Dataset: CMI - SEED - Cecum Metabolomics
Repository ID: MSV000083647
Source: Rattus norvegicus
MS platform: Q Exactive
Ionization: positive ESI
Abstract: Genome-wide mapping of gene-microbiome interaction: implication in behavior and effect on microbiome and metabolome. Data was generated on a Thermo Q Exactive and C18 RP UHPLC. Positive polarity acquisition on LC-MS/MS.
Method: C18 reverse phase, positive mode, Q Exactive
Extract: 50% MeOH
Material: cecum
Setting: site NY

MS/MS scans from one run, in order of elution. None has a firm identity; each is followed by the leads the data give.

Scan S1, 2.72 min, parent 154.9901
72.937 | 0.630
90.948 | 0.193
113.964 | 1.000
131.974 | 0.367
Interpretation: Reads as inorganic or metal-containing ion. Estimated probability 0.80.

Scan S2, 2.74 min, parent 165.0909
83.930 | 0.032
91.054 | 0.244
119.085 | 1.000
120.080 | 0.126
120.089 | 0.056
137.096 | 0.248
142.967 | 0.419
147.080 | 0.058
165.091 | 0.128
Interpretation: Mass differences fit CO to 137.096, CH2O2 to 119.085. Low-mass fragments fit 137.096 C9H13O+, 120.080 C8H10N+, 119.085 C9H11+, 91.054 C7H7+. Possible markers: 91.054 (benzyl or tropylium).

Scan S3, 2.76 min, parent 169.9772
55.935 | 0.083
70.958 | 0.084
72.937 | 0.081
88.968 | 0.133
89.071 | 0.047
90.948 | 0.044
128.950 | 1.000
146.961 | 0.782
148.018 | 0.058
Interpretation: Reads as inorganic or metal-containing ion. Estimated probability 0.80.

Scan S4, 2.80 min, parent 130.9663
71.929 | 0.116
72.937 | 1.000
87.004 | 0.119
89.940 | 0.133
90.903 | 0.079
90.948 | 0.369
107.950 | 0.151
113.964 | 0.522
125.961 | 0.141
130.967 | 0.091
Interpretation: Reads as inorganic or metal-containing ion. Estimated probability 0.80.

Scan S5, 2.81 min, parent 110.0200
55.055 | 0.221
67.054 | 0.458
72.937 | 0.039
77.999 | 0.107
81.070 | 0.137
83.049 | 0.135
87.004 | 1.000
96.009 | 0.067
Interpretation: Likely magnesium adduct ion: MgC2H4N3O+. A better scan would help confirm this. Estimated probability 0.90.

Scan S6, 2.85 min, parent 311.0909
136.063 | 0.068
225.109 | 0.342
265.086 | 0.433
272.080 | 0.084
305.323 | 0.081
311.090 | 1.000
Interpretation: Tentative composition C18H15O5+.

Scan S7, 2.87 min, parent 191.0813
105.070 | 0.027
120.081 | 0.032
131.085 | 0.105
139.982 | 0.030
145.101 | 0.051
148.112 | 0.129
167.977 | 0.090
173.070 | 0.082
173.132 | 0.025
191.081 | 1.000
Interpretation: Tentative composition C10H11N2O2+.

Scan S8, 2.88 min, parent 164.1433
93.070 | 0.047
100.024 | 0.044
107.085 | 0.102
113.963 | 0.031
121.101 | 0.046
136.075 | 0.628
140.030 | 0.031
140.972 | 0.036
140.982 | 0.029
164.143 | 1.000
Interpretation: The ion is C11H18N+. A better scan would help confirm this.

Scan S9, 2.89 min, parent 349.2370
81.070 | 0.080 = C6H9+
95.085 | 0.078 = C7H11+
105.070 | 0.074 = C8H9+
131.085 | 0.058 = C10H11+
145.101 | 0.087 = C11H13+
159.116 | 0.106 = C12H15+
262.282 | 0.059
295.206 | 0.102 = C21H27O+ loss of 3 H2O
313.216 | 0.077 = C21H29O2+ loss of 2 H2O
349.237 | 1.000 = C21H33O4+ precursor
Interpretation: Tentatively Alfadolone, CC12CC(=O)C3C(CCC4CC(O)CCC43C)C1CCC2C(=O)CO or a related isomer (C21H32O4, [M+H]+). Estimated probability 0.64.
Possible structures (probability): Alfadolone, CC12CC(=O)C3C(CCC4CC(O)CCC43C)C1CCC2C(=O)CO as [M+H]+ 49%; CC12CCC(O)CC1CCC1C2C(O)CC2(C)C1CCC2(O)C(=O)CO as [M+H-H2O]+ 10%; CC12CCC(O)CC1CCC1C2CCC2(C)C1CC1OC12C(=O)CO as [M+H]+ 3%; something else 38%

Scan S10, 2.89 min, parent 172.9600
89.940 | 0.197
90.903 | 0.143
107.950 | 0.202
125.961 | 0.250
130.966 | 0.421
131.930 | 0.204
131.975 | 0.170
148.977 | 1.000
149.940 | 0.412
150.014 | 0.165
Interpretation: Reads as inorganic or metal-containing ion. Estimated probability 0.80.

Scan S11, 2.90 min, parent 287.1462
63.964 | 0.014
113.031 | 0.016
157.185 | 0.017
215.125 | 0.306 = C9H20NaO4+ loss of C3H4O2
287.146 | 1.000 = C12H24NaO6+ precursor
Interpretation: Likely formula C12H24O6 ([M+Na]+, ion C12H24NaO6+). Estimated probability 0.74.

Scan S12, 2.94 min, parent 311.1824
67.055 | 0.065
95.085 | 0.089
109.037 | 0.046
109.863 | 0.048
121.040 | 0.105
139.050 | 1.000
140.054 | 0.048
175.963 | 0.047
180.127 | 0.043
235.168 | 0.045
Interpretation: Low-mass fragments fit 95.085 C7H11+, 67.055 C5H7+.

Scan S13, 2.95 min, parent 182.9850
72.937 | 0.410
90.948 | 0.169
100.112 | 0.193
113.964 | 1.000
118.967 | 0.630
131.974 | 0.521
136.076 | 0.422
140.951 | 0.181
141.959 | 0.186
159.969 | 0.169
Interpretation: Reads as inorganic or metal-containing ion. Estimated probability 0.80.

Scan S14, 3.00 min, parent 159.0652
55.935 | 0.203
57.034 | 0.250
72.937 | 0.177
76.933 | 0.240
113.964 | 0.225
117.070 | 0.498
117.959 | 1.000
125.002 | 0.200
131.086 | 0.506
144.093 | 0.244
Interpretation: Reads as inorganic or metal-containing ion. A better scan would help confirm this. Estimated probability 0.78.

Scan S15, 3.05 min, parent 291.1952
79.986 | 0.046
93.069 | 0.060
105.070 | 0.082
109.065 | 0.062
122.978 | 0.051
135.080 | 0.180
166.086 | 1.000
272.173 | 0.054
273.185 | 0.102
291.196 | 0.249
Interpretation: Tentative composition C18H27O3+. Some main peaks are unassigned, so the spectrum may be mixed.
